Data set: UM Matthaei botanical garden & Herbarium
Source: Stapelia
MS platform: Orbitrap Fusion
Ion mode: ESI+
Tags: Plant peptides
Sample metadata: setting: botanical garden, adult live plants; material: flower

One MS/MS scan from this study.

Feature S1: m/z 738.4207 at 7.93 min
{"ions": {"69.0341": [30, "C4H5O+"], "79.0549": 4, "95.0495": [26, "C6H7O+"], "97.0651": [100, "C6H9O+"], "113.0599": [52, "C6H9O2+"], "120.0444": 10, "127.0753": [5, "C7H11O2+"], "138.0548": 10, "145.0858": [49, "C7H13O3+"], "161.0813": [4, "C7H13O4+"], "277.1959": [4, "C21H25+"], "295.2053": [48, "C21H27O+"], "313.2158": [14, "C21H29O2+"], "597.4835": 5}}
Result: Ion formula probably C42H60NO10+.
